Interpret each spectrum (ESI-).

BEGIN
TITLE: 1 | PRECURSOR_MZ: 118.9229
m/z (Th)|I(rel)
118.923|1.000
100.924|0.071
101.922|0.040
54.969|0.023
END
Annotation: Likely inorganic or metal-containing ion. This scan alone may not settle the call. The spectrum may be mixed. Elutes at 25.9 min. Collision energy 21.5.

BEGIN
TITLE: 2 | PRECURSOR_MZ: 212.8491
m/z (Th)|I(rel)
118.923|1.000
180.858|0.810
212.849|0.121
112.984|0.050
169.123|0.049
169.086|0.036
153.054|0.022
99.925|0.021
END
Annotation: Likely inorganic or metal-containing ion. The spectrum may be mixed. Elutes at 25.9 min. Collision energy 21.5.

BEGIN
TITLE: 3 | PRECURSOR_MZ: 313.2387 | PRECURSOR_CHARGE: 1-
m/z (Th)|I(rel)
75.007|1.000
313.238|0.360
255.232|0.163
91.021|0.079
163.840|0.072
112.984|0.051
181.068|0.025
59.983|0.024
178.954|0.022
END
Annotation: C18H33O4-; most likely C18H34O4 as [M-H]-. No structure assigned. Some main peaks are unassigned, so the spectrum may be mixed. Elutes at 25.9 min. Collision energy 21.5.

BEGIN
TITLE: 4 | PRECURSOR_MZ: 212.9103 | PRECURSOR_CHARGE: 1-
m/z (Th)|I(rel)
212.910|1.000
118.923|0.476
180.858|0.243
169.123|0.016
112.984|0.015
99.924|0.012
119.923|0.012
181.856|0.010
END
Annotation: Likely inorganic or metal-containing ion. Elutes at 25.8 min. Collision energy 21.5.

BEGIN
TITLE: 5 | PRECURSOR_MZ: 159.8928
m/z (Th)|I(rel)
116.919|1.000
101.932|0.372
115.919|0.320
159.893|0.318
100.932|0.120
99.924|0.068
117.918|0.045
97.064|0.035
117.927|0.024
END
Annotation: Likely inorganic or metal-containing ion. The spectrum may be mixed. Elutes at 25.8 min. Collision energy 21.5.

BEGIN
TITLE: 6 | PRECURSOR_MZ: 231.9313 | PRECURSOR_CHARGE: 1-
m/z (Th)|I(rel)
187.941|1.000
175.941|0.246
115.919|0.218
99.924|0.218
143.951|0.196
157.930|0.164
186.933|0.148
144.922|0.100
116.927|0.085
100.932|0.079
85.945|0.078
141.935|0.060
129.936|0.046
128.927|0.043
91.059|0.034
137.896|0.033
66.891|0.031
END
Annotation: Likely inorganic or metal-containing ion. Elutes at 25.8 min. Collision energy 21.5.

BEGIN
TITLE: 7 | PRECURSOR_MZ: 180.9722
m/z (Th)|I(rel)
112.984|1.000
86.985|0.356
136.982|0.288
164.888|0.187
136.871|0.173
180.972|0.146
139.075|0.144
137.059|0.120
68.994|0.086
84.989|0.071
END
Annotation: Likely inorganic or metal-containing ion. The spectrum may be mixed. Elutes at 25.9 min. Collision energy 21.5.

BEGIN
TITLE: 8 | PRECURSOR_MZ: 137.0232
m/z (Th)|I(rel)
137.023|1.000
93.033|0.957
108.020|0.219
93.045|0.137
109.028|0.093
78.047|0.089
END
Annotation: Losses from the precursor: CO2 to 93.033. No confident formula. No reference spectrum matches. Elutes at 25.9 min. Collision energy 21.5.

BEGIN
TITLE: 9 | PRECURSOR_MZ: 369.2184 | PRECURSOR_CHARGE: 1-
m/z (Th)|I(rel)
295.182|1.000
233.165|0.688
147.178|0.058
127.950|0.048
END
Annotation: Best ion formula, uncertain: C22H29N2O3-. Elutes at 25.9 min. Collision energy 21.5.

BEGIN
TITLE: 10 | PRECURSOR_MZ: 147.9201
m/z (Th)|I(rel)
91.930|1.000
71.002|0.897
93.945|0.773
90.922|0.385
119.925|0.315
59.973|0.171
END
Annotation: Likely inorganic or metal-containing ion. Elutes at 25.9 min. Collision energy 21.5.

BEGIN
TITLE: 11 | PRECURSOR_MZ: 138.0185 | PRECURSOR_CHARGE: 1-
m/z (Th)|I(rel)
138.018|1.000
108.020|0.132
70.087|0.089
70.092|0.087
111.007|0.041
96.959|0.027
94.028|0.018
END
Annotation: Likely inorganic or metal-containing ion. This scan alone may not settle the call. Elutes at 25.9 min. Collision energy 21.5.

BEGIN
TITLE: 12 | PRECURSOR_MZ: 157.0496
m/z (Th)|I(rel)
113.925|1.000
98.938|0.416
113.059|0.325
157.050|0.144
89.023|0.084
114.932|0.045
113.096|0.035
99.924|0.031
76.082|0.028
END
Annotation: Likely inorganic or metal-containing ion. The spectrum may be mixed. Elutes at 25.9 min. Collision energy 21.5.

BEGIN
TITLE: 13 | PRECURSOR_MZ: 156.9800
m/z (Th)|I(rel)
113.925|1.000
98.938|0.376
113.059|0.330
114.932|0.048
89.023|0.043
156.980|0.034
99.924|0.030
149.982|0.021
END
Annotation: Likely inorganic or metal-containing ion. The spectrum may be mixed. Elutes at 25.9 min. Collision energy 21.5.

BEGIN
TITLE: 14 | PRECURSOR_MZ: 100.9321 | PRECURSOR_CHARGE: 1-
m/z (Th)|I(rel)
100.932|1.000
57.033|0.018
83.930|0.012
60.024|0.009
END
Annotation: Likely inorganic or metal-containing ion. This scan alone may not settle the call. Elutes at 25.9 min. Collision energy 21.5.

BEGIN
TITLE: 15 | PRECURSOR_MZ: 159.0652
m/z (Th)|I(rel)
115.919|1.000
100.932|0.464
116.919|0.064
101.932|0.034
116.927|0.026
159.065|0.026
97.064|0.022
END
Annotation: Likely inorganic or metal-containing ion. The spectrum may be mixed. Elutes at 25.9 min. Collision energy 21.5.

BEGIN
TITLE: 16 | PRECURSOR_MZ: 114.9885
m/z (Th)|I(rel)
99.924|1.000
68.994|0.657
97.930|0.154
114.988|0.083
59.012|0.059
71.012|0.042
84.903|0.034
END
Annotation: Likely inorganic or metal-containing ion. This scan alone may not settle the call. The spectrum may be mixed. Elutes at 25.9 min. Collision energy 21.5.

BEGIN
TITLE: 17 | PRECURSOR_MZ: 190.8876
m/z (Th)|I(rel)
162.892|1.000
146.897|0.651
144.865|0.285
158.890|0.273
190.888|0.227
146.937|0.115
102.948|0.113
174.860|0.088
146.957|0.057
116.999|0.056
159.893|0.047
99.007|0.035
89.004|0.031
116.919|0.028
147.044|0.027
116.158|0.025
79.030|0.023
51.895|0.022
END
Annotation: Likely inorganic or metal-containing ion. The spectrum may be mixed. Elutes at 25.8 min. Collision energy 21.5.

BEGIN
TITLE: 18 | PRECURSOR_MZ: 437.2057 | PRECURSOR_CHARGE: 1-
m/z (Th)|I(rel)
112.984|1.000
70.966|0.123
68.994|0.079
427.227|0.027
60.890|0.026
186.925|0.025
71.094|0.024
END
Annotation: Best ion formula, uncertain: C23H30N2NaO5-. Another ion of the same compound would help confirm this. Elutes at 25.9 min. Collision energy 21.5.

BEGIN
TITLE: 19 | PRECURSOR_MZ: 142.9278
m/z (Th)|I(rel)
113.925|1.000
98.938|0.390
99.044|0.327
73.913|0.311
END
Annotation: Likely inorganic or metal-containing ion. The spectrum may be mixed. Elutes at 25.9 min. Collision energy 21.5.

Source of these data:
Organism or sample type: Solanum lycopersicum
Mass spectrometer: Thermo Q Exactive Plus Orbitrap
Run details: extract: isopropanol/chloroform/methanol lipid extraction; treatment: control (no waterlogging); strain: Moneymaker; material: roots; method: C30 reversed phase, negative mode; chromatography: Reversed phase; Thermo Accucore C30 (150 x 2.1mm,2.6um)
Project: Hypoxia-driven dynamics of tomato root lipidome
